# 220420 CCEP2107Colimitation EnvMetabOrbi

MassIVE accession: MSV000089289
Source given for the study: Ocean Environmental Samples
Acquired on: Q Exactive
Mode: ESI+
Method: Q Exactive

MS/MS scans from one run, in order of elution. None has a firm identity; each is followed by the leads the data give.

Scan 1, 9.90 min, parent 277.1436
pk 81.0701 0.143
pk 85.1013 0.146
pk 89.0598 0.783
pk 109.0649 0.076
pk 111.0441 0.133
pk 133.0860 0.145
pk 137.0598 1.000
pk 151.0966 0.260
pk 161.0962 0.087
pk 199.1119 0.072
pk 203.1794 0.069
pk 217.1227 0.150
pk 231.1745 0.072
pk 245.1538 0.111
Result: Likely formula C16H20O4 ([M+H]+, ion C16H21O4+). (p = 0.83).
Peaks:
81.0701: C6H9+
85.1013: C6H13+
109.0649: C7H9O+
111.0441: C6H7O2+
137.0598: C8H9O2+
151.0966: C6H15O4+
161.0962: C11H13O+
199.1119: C14H15O+ loss of C2H6O3
217.1227: C14H17O2+ loss of C2H4O2

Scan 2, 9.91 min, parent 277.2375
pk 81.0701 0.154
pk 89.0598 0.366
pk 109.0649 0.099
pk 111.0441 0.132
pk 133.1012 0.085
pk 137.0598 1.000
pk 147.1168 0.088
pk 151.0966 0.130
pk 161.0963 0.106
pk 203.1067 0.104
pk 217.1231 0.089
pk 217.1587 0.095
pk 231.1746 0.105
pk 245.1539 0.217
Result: Likely formula C15H32O4 ([M+H]+, ion C15H33O4+).

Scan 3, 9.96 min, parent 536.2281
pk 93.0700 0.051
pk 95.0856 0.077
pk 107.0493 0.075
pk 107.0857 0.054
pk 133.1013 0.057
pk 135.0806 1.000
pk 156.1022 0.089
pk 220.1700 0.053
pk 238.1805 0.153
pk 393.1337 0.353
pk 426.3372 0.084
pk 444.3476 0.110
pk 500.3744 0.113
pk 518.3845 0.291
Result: Likely formula C30H30O8 ([M+NH4]+, ion C30H34NO8+). A better scan would help confirm this. (p = 0.91).
Peaks:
93.0700: C7H9+
95.0856: C7H11+
107.0493: C7H7O+
107.0857: C8H11+
133.1013: C10H13+
135.0806: C9H11O+
156.1022: C8H14NO2+
220.1700: C14H22NO+
238.1805: C14H24NO2+
393.1337: C23H21O6+

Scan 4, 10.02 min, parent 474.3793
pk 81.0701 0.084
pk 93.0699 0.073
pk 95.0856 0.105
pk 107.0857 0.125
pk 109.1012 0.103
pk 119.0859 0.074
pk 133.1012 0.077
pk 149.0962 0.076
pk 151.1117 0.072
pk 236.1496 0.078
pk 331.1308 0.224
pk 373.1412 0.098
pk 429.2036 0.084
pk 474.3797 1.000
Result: Tentative composition C26H52NO6+. A better scan would help confirm this. (p = 0.71).
Peaks:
81.0701: C6H9+
93.0699: C7H9+
95.0856: C7H11+
107.0857: C8H11+
109.1012: C8H13+
119.0859: C9H11+
133.1012: C10H13+
149.0962: C10H13O+
151.1117: C10H15O+
236.1496: C10H22NO5+
474.3797: precursor

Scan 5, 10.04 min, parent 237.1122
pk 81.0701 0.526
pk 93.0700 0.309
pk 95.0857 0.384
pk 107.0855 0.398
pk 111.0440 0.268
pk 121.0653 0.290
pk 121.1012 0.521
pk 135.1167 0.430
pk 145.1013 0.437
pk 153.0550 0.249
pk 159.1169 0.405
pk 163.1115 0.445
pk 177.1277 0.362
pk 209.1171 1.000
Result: Ion formula C13H17O4+; adduct and structure open. A better scan would help confirm this. (p = 0.97).
Peaks:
81.0701: C6H9+
93.0700: C7H9+
95.0857: C7H11+
107.0855: C8H11+
111.0440: C6H7O2+
121.0653: C8H9O+
121.1012: C9H13+
135.1167: C10H15+
145.1013: C11H13+ loss of C2H4O4
153.0550: C8H9O3+ loss of C5H8O
159.1169: C12H15+ loss of CH2O4
163.1115: C11H15O+ loss of C2H2O3
209.1171: C12H17O3+ loss of CO

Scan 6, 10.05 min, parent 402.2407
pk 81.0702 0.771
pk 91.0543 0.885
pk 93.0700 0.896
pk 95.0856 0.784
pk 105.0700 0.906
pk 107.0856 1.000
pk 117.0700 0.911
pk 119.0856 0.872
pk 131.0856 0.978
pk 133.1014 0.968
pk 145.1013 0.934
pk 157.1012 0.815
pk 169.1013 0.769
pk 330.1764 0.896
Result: Tentative composition C21H37ClNO4+. Another ion of the same compound would help confirm this. (p = 0.77).
Peaks:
81.0702: C6H9+
91.0543: C7H7+
93.0700: C7H9+
95.0856: C7H11+
105.0700: C8H9+
107.0856: C8H11+
117.0700: C9H9+
119.0856: C9H11+
131.0856: C10H11+
133.1014: C10H13+
145.1013: C11H13+
157.1012: C12H13+
169.1013: C13H13+

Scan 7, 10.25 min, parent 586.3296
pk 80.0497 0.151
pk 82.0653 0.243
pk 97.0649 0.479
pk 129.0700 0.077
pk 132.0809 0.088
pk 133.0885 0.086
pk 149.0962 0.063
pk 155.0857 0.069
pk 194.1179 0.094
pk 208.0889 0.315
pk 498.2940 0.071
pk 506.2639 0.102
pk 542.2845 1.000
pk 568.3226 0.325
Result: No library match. No confident formula. Low-mass fragments fit 155.0857 C12H11+, 149.0962 C10H13O+, 132.0809 C9H10N+, 129.0700 C10H9+, 97.0649 C6H9O+, 82.0653 C5H8N+, 80.0497 C5H6N+.

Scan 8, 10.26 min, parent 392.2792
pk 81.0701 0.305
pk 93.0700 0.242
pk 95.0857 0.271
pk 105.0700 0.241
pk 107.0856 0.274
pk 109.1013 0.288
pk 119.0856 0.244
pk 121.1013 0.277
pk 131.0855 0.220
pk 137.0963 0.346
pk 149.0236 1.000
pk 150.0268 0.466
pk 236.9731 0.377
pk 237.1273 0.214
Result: Tentative composition C23H38NO4+. A better scan would help confirm this. (p = 0.85).
Peaks:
81.0701: C6H9+
93.0700: C7H9+
95.0857: C7H11+
105.0700: C8H9+
107.0856: C8H11+
109.1013: C8H13+
119.0856: C9H11+
121.1013: C9H13+
131.0855: C10H11+
137.0963: C9H13O+
149.0236: C8H5O3+

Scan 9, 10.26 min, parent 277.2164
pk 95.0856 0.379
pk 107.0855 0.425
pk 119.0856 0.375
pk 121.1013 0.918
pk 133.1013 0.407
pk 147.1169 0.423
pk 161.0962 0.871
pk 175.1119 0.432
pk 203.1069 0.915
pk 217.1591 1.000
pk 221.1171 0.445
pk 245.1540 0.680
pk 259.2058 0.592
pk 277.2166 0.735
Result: Ion formula C18H29O2+; adduct and structure open. A better scan would help confirm this. (p = 0.98).
Peaks:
95.0856: C7H11+
107.0855: C8H11+
119.0856: C9H11+
121.1013: C9H13+
133.1013: C10H13+
147.1169: C11H15+
161.0962: C11H13O+
175.1119: C12H15O+
217.1591: C15H21O+ loss of C3H8O
259.2058: C18H27O+ loss of H2O
277.2166: precursor

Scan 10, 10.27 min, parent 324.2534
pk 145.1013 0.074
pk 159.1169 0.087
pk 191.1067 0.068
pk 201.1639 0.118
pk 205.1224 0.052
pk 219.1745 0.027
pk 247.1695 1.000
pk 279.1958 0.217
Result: Likely formula C19H30O3 ([M+NH4]+, ion C19H34NO3+). (p = 0.88).
Peaks:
145.1013: C11H13+
159.1169: C12H15+
247.1695: C16H23O2+ loss of C3H11NO
279.1958: C17H27O3+ loss of C2H7N

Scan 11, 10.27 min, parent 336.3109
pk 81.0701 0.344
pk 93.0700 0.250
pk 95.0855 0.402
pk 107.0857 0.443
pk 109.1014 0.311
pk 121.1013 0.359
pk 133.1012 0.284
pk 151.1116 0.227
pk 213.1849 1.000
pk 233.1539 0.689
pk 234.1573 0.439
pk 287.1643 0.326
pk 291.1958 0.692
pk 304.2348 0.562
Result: Tentative composition C18H42NO4+. A better scan would help confirm this.

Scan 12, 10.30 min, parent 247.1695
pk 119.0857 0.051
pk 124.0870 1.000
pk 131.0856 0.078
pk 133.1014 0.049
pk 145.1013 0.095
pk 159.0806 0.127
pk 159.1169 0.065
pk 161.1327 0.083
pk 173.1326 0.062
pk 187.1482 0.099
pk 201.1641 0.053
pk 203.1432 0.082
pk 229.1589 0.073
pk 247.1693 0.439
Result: Ion formula C16H23O2+; adduct and structure open.

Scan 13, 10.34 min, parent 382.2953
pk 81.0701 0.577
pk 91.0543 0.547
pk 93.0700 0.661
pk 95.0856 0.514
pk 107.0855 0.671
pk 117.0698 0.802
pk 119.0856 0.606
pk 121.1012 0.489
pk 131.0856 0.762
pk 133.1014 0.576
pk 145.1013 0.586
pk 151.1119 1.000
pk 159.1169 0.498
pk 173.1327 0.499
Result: Likely formula C22H36O4 ([M+NH4]+, ion C22H40NO4+). (p = 0.85).
Candidates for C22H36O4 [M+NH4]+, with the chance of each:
12% Clinprost, CCCCCC(O)C=CC1C(O)CC2C=C(CCCCC(=O)OC)CC21
88% something else
Peaks:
81.0701: C6H9+
91.0543: C7H7+
93.0700: C7H9+
95.0856: C7H11+
107.0855: C8H11+
117.0698: C9H9+
119.0856: C9H11+
121.1012: C9H13+
131.0856: C10H11+
133.1014: C10H13+
145.1013: C11H13+
151.1119: C10H15O+
159.1169: C12H15+
173.1327: C13H17+

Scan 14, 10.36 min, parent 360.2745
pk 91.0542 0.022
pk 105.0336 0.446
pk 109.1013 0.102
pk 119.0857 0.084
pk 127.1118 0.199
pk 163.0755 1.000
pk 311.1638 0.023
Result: Ion formula C19H38NO5+; adduct and structure open. A better scan would help confirm this. (p = 0.93).
Peaks:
105.0336: C7H5O+
109.1013: C8H13+
119.0857: C9H11+
127.1118: C8H15O+
163.0755: C10H11O2+

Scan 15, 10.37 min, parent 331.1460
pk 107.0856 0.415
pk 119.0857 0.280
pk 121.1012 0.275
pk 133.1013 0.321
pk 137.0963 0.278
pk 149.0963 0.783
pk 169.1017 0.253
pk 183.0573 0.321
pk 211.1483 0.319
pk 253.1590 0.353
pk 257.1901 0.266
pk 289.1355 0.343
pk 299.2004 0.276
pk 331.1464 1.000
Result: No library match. No confident formula. Losses from the precursor: C2H2O to 289.1355. Low-mass fragments fit 169.1017 C13H13+, 149.0963 C10H13O+, 137.0963 C9H13O+, 133.1013 C10H13+, 121.1012 C9H13+, 119.0857 C9H11+, 107.0856 C8H11+.

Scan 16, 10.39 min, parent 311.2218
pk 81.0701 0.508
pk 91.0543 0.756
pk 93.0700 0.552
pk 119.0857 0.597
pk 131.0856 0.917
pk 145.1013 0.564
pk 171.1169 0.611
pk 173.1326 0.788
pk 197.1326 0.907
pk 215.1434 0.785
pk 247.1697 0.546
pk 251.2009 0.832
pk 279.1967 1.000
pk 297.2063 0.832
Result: Ion formula C18H31O4+; adduct and structure open. (p = 1.00).
Peaks:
81.0701: C6H9+
91.0543: C7H7+
93.0700: C7H9+
119.0857: C9H11+
131.0856: C10H11+
145.1013: C11H13+
171.1169: C13H15+
197.1326: C15H17+
215.1434: C15H19O+ loss of C3H12O3
247.1697: C16H23O2+ loss of C2H8O2
251.2009: C16H27O2+ loss of C2H4O2
297.2063: C17H29O4+ loss of CH2

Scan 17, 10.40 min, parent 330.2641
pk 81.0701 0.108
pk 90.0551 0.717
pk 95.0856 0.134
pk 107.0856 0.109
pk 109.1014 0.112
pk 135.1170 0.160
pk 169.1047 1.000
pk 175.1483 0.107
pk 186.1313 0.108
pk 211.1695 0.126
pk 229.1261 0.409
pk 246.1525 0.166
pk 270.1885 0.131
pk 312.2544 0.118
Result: Tentative composition C18H36NO4+.

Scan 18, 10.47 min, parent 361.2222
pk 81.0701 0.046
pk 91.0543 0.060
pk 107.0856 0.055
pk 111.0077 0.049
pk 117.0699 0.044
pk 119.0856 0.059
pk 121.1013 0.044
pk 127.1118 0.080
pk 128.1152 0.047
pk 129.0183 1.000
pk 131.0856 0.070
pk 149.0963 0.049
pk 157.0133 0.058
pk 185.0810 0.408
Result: Tentatively Tributyl citrate, CCCCOC(=O)CC(O)(CC(=O)OCCCC)C(=O)OCCCC or a related isomer (C18H32O7, [M+H]+). (p = 0.68).
Peaks:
81.0701: C6H9+
91.0543: C7H7+
107.0856: C8H11+
111.0077: C5H3O3+
117.0699: C9H9+
119.0856: C9H11+
121.1013: C9H13+
127.1118: C8H15O+
129.0183: C5H5O4+
131.0856: C10H11+
149.0963: C10H13O+
157.0133: C6H5O5+
185.0810: C9H13O4+

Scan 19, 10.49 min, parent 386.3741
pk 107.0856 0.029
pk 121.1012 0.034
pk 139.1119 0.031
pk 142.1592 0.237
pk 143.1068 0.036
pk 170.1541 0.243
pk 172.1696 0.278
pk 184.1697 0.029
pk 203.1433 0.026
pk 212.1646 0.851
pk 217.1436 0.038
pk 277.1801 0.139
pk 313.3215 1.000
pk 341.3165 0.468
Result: Tentative composition C22H48N3O2+. (p = 0.85).
Peaks:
142.1592: C9H20N+
170.1541: C10H20NO+
172.1696: C10H22NO+
212.1646: C12H22NO2+
313.3215: C19H41N2O+ loss of C3H7NO
341.3165: C20H41N2O2+ loss of C2H7N

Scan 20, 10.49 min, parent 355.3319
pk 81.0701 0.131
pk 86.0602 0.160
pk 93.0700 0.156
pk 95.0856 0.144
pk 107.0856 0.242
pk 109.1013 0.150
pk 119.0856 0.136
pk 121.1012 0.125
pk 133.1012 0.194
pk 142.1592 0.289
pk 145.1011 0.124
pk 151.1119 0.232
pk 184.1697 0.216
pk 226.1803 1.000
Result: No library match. Tentative formulas, best first: C21H43N2O2+ 0.67. The first would be C21H42N2O2 as [M+H]+. If C21H43N2O2+: assigned ions: 226.1803 C13H24NO2+, 184.1697 C11H22NO+, 151.1119 C10H15O+, 145.1011 C11H13+, 142.1592 C9H20N+, 133.1012 C10H13+, 121.1012 C9H13+, 119.0856 C9H11+, 109.1013 C8H13+, 107.0856 C8H11+, 95.0856 C7H11+, 93.0700 C7H9+, 86.0602 C4H8NO+, 81.0701 C6H9+.

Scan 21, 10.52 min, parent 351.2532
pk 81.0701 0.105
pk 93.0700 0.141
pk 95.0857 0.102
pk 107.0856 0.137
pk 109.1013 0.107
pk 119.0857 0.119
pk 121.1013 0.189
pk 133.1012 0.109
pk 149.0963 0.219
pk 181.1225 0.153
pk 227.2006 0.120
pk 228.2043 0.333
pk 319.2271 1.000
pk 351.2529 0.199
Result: Likely formula C21H34O4 ([M+H]+, ion C21H35O4+). (p = 0.86).
Peaks:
81.0701: C6H9+
93.0700: C7H9+
95.0857: C7H11+
107.0856: C8H11+
109.1013: C8H13+
119.0857: C9H11+
121.1013: C9H13+
133.1012: C10H13+
149.0963: C10H13O+
181.1225: C11H17O2+
227.2006: C14H27O2+
319.2271: C20H31O3+ loss of CH4O
351.2529: precursor

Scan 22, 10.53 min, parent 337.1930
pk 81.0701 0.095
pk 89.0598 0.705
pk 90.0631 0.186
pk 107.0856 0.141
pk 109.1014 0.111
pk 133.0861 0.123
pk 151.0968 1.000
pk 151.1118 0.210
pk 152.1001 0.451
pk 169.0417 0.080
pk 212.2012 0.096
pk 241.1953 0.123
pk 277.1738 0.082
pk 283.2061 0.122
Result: Tentative composition C19H30O3P+. Another ion of the same compound would help confirm this. Some main peaks are unassigned, so the spectrum may be mixed.

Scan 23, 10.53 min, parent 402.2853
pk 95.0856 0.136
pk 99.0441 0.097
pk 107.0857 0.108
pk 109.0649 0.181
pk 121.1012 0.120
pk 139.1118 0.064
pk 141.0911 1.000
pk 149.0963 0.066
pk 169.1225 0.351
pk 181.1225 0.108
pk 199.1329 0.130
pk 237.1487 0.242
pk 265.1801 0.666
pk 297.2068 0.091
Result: Likely formula C21H36O6 ([M+NH4]+, ion C21H40NO6+). (p = 0.88).
Peaks:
95.0856: C7H11+
99.0441: C5H7O2+
107.0857: C8H11+
109.0649: C7H9O+
121.1012: C9H13+
139.1118: C9H15O+
141.0911: C8H13O2+
149.0963: C10H13O+
169.1225: C10H17O2+
181.1225: C11H17O2+
199.1329: C11H19O3+
297.2068: C17H29O4+

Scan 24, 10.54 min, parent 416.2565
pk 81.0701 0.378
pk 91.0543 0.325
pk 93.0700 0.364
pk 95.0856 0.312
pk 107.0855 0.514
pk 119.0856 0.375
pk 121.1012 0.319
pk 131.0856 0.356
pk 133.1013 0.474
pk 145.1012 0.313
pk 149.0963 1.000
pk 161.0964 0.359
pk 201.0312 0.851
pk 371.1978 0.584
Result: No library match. Tentative formulas, best first: C21H39NO5P+ 0.20. Losses from the precursor: C2H7N to 371.1978. Low-mass fragments fit 149.0963 C10H13O+, 145.1012 C11H13+, 133.1013 C10H13+, 131.0856 C10H11+, 121.1012 C9H13+, 119.0856 C9H11+, 107.0855 C8H11+, 95.0856 C7H11+, 93.0700 C7H9+, 91.0543 C7H7+, 81.0701 C6H9+.

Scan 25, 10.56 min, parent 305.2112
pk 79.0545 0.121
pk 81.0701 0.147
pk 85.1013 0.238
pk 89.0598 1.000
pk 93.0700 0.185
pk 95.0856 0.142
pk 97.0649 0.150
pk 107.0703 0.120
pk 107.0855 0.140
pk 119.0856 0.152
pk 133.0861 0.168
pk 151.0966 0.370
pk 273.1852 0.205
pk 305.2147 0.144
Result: Likely formula C19H28O3 ([M+H]+, ion C19H29O3+). (p = 0.75).
Peaks:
79.0545: C6H7+
81.0701: C6H9+
85.1013: C6H13+
93.0700: C7H9+
95.0856: C7H11+
97.0649: C6H9O+
107.0703: C4H11O3+
107.0855: C8H11+
119.0856: C9H11+
273.1852: C18H25O2+ loss of CH4O
305.2147: precursor

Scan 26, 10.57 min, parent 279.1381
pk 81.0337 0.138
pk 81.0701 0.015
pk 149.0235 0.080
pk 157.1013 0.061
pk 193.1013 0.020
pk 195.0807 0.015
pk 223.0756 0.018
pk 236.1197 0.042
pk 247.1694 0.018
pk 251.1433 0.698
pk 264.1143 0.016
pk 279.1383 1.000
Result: Tentative composition C19H19O2+. (p = 0.75).
Peaks:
81.0337: C5H5O+
157.1013: C12H13+
251.1433: C18H19O+ loss of CO
279.1383: precursor

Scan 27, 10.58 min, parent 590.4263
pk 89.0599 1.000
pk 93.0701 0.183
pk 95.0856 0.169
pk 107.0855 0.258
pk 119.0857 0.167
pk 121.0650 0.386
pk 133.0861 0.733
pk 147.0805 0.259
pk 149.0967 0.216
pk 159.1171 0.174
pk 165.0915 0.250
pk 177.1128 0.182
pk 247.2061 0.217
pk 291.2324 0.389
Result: [M+NH4]+ of C31H56O9; best candidate, uncertain: CCCCCCCCCc1ccc(OCCOCCOCCOCCOCCOCCOCCOCCO)cc1. (p = 0.69).
Candidates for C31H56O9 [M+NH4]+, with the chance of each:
69% CCCCCCCCCc1ccc(OCCOCCOCCOCCOCCOCCOCCOCCO)cc1
31% something else
Peaks:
93.0701: C7H9+
95.0856: C7H11+
107.0855: C8H11+
119.0857: C9H11+
121.0650: C8H9O+
147.0805: C10H11O+
149.0967: C10H13O+
159.1171: C12H15+
165.0915: C10H13O2+
247.2061: C17H27O+
291.2324: C19H31O2+

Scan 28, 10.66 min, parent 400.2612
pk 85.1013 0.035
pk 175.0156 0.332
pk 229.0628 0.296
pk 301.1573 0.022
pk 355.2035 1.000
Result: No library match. Tentative formulas, best first: C21H39NO4P+ 0.87. If C21H39NO4P+: assigned ions: 355.2035 C19H32O4P+, 229.0628 C10H14O4P+, 175.0156 C6H8O4P+. Losses from the precursor: C2H7N to 355.2035.

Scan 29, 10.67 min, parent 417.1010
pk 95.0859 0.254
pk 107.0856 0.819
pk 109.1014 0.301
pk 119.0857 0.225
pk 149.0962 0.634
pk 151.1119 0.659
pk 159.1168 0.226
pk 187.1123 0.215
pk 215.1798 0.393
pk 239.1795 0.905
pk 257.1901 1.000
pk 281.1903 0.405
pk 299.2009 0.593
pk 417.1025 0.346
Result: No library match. No confident formula. Low-mass fragments fit 159.1168 C12H15+, 151.1119 C10H15O+, 149.0962 C10H13O+, 119.0857 C9H11+, 109.1014 C8H13+, 107.0856 C8H11+, 95.0859 C7H11+.
